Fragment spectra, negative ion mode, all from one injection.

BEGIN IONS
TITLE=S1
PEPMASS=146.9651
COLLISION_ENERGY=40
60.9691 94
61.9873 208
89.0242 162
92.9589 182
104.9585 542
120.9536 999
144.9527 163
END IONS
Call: Reads as inorganic or metal-containing ion. The spectrum may be mixed. Observed at 3.2 min.

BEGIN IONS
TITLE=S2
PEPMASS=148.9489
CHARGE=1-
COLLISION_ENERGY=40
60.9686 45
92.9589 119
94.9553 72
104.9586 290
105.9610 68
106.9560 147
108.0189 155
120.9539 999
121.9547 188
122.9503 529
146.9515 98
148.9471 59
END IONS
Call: Reads as inorganic or metal-containing ion. Observed at 3.2 min.

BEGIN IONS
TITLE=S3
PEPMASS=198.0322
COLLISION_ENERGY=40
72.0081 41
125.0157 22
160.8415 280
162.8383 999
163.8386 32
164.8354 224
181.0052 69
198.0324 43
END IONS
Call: Reads as inorganic or metal-containing ion. The spectrum may be mixed. Observed at 3.2 min.

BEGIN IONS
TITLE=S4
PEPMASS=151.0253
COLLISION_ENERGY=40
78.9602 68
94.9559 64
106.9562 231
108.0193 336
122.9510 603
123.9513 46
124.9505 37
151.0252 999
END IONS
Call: Reads as inorganic or metal-containing ion. The spectrum may be mixed. Observed at 3.2 min.

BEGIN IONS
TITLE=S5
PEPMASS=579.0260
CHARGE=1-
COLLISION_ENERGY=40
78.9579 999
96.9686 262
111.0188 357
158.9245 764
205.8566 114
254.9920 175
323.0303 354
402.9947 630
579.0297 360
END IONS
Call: [M-H]- of C15H22N2O18P2; probably Uridine 5'-diphosphoglucuronic acid, O=C(O)C1OC(OP(=O)(O)OP(=O)(O)OCC2OC(n3ccc(=O)[nH]c3=O)C(O)C2O)C(O)C(O)C1O or a near isomer. Likely class: Pyrimidine nucleotides. Observed at 3.2 min.
Peak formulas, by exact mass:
- 579.0297: C15H21N2O18P2- precursor
- 402.9947: C14H13O10P2-
- 323.0303: C14H12O7P-
- 111.0188: C4H3N2O2-
- 96.9686: H2O4P-
- 78.9579: O3P-
Possible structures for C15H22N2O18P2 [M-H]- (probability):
- Uridine 5'-diphosphoglucuronic acid, O=C(O)C1OC(OP(=O)(O)OP(=O)(O)OCC2OC(n3ccc(=O)[nH]c3=O)C(O)C2O)C(O)C(O)C1O: 90%
- none of these: 10%

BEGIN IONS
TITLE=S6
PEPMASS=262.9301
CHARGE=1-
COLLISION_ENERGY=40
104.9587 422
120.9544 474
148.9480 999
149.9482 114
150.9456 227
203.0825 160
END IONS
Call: Reads as inorganic or metal-containing ion. Observed at 3.2 min.

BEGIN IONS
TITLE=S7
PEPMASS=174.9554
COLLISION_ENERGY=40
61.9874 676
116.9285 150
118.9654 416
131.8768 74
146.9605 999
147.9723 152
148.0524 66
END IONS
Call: Reads as inorganic or metal-containing ion. Observed at 3.2 min.

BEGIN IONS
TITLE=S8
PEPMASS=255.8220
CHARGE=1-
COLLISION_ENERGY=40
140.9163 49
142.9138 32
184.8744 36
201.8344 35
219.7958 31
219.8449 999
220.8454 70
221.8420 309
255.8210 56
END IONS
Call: Reads as inorganic or metal-containing ion. Observed at 3.2 min.

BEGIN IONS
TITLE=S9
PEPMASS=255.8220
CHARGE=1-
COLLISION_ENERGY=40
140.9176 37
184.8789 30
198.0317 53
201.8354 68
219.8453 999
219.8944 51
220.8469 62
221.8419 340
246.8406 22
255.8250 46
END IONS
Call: Reads as inorganic or metal-containing ion. Observed at 3.2 min.

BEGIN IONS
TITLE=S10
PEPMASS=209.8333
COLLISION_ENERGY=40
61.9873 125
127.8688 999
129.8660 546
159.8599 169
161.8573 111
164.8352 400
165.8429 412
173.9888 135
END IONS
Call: Reads as inorganic or metal-containing ion. Observed at 3.2 min.

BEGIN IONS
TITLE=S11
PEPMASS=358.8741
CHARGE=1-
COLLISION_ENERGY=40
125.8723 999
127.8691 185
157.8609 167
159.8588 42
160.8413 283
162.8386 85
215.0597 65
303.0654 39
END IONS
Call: Reads as inorganic or metal-containing ion. Observed at 3.2 min.

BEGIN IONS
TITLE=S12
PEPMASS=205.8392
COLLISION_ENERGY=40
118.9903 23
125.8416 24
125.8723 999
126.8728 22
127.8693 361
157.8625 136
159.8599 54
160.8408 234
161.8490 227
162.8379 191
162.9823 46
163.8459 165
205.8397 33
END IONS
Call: Reads as inorganic or metal-containing ion. Observed at 3.2 min.

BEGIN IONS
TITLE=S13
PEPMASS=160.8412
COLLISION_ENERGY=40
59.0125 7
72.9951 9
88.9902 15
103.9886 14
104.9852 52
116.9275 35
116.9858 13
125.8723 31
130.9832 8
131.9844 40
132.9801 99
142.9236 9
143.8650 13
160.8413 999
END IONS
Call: Reads as inorganic or metal-containing ion. Observed at 3.2 min.

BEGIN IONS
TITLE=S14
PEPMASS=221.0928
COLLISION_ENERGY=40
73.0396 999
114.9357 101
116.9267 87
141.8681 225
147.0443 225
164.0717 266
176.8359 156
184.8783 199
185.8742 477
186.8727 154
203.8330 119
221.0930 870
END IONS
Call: Tentatively Glycyl-phenylalanine, NCC(=O)NC(Cc1ccccc1)C(=O)O or a related isomer (C11H14N2O3, [M-H]-). Observed at 3.2 min.

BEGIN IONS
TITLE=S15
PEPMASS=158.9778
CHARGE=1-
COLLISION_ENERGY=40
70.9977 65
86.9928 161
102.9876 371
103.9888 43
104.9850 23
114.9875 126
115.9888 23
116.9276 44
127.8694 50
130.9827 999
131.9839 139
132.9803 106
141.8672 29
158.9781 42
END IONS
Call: Precursor loses CO to 130.9827, CO2 to 114.9875. Observed at 3.2 min.

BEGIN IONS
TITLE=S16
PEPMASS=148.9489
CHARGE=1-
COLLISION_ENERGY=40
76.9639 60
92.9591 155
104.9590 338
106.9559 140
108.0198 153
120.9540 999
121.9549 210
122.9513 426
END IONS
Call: Reads as inorganic or metal-containing ion. Observed at 3.2 min.

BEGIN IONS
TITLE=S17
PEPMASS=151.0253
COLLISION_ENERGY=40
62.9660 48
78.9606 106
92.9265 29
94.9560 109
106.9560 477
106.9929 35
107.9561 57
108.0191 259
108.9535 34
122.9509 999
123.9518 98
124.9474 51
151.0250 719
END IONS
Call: Reads as inorganic or metal-containing ion. The spectrum may be mixed. Observed at 3.2 min.

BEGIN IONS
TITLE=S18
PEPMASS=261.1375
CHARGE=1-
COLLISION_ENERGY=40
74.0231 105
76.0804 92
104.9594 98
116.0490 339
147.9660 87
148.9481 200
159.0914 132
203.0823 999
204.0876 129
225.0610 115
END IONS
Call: Reads as inorganic or metal-containing ion. This scan alone may not settle the call. The spectrum may be mixed. Observed at 3.2 min.

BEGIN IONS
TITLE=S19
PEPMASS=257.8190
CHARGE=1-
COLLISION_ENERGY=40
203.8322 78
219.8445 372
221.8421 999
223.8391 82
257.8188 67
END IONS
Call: Reads as inorganic or metal-containing ion. Observed at 3.2 min.

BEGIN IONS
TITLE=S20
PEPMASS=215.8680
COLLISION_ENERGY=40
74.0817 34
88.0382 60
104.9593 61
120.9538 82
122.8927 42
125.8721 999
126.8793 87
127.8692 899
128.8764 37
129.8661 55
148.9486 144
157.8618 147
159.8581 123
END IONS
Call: Reads as inorganic or metal-containing ion. Observed at 3.2 min.

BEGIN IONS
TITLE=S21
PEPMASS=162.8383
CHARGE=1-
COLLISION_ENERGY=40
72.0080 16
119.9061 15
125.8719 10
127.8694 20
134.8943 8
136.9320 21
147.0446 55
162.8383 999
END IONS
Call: Reads as inorganic or metal-containing ion. Observed at 3.2 min.

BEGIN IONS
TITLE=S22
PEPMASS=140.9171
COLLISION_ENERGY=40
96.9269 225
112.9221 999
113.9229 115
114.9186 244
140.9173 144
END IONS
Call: Reads as inorganic or metal-containing ion. Observed at 3.2 min.

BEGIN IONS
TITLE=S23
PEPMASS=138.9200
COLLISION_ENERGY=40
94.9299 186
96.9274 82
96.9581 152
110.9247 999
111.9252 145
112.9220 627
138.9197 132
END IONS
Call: Reads as inorganic or metal-containing ion. Observed at 3.2 min.

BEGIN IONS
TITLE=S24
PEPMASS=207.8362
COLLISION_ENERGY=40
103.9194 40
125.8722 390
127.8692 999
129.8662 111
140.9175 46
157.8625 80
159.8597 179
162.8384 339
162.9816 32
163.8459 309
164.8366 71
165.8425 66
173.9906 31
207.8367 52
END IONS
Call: Reads as inorganic or metal-containing ion. Observed at 3.2 min.

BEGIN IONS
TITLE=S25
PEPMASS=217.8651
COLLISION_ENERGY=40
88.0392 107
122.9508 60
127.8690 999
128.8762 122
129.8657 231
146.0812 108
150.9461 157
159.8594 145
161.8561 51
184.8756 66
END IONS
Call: Reads as inorganic or metal-containing ion. Observed at 3.2 min.

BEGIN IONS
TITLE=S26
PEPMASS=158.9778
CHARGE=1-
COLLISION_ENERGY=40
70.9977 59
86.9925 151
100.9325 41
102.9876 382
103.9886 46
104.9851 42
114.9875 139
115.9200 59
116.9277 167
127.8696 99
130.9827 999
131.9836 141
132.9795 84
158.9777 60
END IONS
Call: Precursor loses CO to 130.9827, CO2 to 114.9875. Observed at 3.2 min.

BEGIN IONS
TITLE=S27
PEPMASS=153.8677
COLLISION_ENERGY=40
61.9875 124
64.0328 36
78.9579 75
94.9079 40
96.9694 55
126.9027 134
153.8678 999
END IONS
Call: Reads as inorganic or metal-containing ion. Observed at 3.2 min.

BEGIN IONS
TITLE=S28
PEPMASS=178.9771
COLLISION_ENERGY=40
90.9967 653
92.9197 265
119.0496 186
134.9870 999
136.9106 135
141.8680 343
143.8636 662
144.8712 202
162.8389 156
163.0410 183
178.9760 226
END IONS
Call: Reads as inorganic or metal-containing ion. Observed at 3.2 min.

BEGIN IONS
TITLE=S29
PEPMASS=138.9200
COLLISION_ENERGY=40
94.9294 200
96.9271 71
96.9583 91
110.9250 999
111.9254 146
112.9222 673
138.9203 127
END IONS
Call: Reads as inorganic or metal-containing ion. Observed at 3.2 min.

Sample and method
Organism: Homo sapiens
MS platform: Thermo Q Exactive HF-X Orbitrap
Genotype: ESRP1 knockdown (shRNA)
Method: negative ion mode
Strain: SNU-668 Erastin-resistant
Material: gastric cancer cells
Sample metadata: treatment: Knockout; chromatography: Reversed phase; ACQUITY UPLC HSS T3 (100 x 2.1 mm, 1.8 µm)
Study: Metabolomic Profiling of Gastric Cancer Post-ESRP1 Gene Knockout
